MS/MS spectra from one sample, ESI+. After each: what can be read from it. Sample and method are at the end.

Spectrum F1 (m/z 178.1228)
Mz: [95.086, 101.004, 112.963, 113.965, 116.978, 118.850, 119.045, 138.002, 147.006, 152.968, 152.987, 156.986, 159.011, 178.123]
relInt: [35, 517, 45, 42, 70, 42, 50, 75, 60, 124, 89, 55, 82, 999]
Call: Best ion formula, uncertain: C11H16NO+. A better scan would help confirm this. Elutes at 3.8 min.

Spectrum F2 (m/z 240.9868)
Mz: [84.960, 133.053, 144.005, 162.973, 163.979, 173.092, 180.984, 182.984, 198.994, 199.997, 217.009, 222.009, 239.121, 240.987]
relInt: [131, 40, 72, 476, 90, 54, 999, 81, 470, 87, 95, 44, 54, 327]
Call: Reads as inorganic or metal-containing ion. Elutes at 3.5 min.

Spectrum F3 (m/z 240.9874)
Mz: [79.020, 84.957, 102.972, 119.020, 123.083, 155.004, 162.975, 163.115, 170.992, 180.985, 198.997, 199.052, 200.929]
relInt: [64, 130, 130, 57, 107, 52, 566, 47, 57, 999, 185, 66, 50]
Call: Reads as inorganic or metal-containing ion. Elutes at 3.5 min.

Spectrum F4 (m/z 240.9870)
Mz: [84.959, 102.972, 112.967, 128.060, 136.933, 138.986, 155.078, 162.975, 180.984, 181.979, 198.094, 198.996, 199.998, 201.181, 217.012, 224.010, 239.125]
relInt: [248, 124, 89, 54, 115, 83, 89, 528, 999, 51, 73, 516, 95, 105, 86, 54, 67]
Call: Reads as inorganic or metal-containing ion. Elutes at 3.5 min.

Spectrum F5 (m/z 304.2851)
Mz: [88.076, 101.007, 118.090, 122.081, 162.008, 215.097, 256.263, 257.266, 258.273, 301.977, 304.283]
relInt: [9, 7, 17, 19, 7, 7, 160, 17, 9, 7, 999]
ion: ["C4H10NO+", null, null, "C4H12NO3+", null, null, "C16H34NO+ (loss of CH4O2)", null, null, null, "C17H38NO3+ (precursor)"]
Call: Best ion formula, uncertain: C17H38NO3+. A better scan would help confirm this. Elutes at 3.4 min.

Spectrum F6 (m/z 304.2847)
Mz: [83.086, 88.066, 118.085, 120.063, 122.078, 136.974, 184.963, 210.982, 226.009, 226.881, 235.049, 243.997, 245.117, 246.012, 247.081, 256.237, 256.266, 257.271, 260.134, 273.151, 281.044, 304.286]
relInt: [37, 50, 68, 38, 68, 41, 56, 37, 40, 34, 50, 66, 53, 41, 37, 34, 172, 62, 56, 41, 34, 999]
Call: Best ion formula, uncertain: C17H38NO3+. A better scan would help confirm this. Elutes at 3.3 min.

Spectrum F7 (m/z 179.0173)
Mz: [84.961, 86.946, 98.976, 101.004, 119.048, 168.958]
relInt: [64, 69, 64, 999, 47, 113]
ion: [null, null, null, "C2H6NaOS+ (loss of C2H6OS)", null, null]
Call: Best ion formula, uncertain: C4H12NaO2S2+. A better scan would help confirm this. Elutes at 3.7 min.

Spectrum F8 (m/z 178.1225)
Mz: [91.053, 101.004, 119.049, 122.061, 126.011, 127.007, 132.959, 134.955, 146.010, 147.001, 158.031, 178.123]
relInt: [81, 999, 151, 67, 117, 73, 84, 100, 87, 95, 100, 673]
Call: Best ion formula, uncertain: C11H16NO+. A better scan would help confirm this. Some main peaks are unassigned, so the spectrum may be mixed. Elutes at 3.2 min.

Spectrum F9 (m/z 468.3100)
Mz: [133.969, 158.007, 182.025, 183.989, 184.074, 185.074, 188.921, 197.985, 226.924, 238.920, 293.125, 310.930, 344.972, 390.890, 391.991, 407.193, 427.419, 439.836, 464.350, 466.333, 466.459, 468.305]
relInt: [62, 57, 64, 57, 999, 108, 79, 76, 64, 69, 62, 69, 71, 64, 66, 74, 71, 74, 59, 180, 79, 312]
ion: [null, null, null, null, "C5H15NO4P+", null, null, null, null, null, null, null, null, null, null, null, null, null, null, null, null, "C22H47NO7P+ (precursor)"]
Call: Best ion formula, uncertain: C22H47NO7P+. A better scan would help confirm this. Elutes at 3.6 min.

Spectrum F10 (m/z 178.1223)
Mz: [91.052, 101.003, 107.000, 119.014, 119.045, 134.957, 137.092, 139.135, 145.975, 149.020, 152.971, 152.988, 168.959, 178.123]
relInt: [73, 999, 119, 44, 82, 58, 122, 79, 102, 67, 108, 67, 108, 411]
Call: Best ion formula, uncertain: C11H16NO+. A better scan would help confirm this. Some main peaks are unassigned, so the spectrum may be mixed. Elutes at 3.2 min.

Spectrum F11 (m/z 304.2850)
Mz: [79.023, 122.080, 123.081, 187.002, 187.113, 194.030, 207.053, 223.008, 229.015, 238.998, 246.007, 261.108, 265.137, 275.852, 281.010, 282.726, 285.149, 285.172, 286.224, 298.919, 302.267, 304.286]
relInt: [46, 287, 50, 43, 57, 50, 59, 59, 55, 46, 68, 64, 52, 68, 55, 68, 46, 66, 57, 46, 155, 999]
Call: Best ion formula, uncertain: C17H38NO3+. A better scan would help confirm this. Elutes at 3.3 min.

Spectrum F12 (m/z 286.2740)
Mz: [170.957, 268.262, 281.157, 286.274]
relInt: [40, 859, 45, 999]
ion: [null, "C17H34NO+ (loss of H2O)", null, "C17H36NO2+ (precursor)"]
Call: Ion C17H36NO2+, likely [M+H]+ of C17H35NO2; structure open. A better scan would help confirm this. Elutes at 3.4 min.

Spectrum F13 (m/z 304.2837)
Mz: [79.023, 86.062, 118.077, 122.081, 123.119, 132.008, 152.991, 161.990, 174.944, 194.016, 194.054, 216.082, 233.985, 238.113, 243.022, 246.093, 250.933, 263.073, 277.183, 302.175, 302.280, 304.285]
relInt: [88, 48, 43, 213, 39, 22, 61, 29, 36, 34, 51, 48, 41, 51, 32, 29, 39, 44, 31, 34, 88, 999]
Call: Best ion formula, uncertain: C17H38NO3+. A better scan would help confirm this. Elutes at 3.3 min.

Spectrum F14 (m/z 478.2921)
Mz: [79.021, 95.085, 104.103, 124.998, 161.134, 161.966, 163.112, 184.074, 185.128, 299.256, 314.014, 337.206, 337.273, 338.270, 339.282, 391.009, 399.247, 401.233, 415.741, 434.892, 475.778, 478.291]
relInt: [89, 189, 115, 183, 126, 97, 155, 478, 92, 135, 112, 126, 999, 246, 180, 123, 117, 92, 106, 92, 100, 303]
ion: [null, "C7H11+", null, null, null, null, "C11H15O+", "C5H15NO4P+", null, null, null, null, "C21H37O3+", null, null, null, null, null, null, null, null, "C23H45NO7P+ (precursor)"]
Call: Best ion formula, uncertain: C23H45NO7P+. Class: Glycerophospholipids. Elutes at 4.0 min.

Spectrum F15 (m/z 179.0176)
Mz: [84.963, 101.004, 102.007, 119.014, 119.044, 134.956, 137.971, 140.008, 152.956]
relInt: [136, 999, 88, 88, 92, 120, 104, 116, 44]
ion: [null, "C2H6NaOS+ (loss of C2H6OS)", null, null, null, null, null, null, null]
Call: Best ion formula, uncertain: C4H12NaO2S2+. The call may need more than this one scan. Elutes at 3.4 min.

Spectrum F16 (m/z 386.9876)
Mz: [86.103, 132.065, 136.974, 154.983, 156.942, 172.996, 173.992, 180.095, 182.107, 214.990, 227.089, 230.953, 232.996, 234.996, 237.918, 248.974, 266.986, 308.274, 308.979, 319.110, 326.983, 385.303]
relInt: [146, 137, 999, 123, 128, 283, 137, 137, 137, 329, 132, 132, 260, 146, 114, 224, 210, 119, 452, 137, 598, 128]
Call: Fragments with one fitting formula: 132.065 C5H10NO3+. Formula: undetermined. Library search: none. Elutes at 3.2 min.

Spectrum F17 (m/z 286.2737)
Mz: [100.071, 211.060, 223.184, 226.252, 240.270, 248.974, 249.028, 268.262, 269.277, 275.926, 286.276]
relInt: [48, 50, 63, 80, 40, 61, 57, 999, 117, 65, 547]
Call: Candidate ion formulas, none certain: C17H36NO2+, score 0.91. Top candidate: [M+H]+ of C17H35NO2. Under C17H36NO2+: fragments: 268.262 C17H34NO+, 226.252 C15H32N+. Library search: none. Elutes at 3.5 min.

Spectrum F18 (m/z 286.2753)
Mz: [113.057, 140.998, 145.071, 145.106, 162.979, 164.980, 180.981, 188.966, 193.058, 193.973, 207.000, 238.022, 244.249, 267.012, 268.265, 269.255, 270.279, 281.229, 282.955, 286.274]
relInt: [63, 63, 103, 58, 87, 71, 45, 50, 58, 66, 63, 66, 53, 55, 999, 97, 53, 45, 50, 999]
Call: Composition C17H36NO2+; not identified further. A better scan would help confirm this. Elutes at 3.5 min.

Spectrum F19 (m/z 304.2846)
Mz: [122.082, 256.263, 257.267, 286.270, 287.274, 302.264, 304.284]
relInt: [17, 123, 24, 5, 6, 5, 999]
ion: [null, "C16H34NO+ (loss of CH4O2)", null, null, null, null, "C17H38NO3+ (precursor)"]
Call: Best ion formula, uncertain: C17H38NO3+. A better scan would help confirm this. Elutes at 3.4 min.

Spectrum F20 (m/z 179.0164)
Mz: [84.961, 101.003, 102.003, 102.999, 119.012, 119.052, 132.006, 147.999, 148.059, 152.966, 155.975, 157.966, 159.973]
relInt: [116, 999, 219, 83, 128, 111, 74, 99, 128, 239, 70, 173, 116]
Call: Best ion formula, uncertain: C4H12NaO2S2+. A better scan would help confirm this. Elutes at 3.4 min.

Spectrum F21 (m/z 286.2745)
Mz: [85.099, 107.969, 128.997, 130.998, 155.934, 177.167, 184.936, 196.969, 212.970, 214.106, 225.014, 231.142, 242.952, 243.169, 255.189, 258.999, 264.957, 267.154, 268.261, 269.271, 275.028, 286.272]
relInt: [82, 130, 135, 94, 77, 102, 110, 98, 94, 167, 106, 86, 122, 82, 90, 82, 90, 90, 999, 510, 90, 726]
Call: Best ion formula, uncertain: C17H36NO2+. Elutes at 3.5 min.

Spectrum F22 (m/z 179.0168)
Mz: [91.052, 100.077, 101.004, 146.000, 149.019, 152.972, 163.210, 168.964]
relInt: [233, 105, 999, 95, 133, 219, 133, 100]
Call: Best ion formula, uncertain: C4H12NaO2S2+. A better scan would help confirm this. Elutes at 3.5 min.

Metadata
Sample origin: Mus musculus
Acquired on: maXis
Sample metadata: health: autism spectrum disorder model
Project: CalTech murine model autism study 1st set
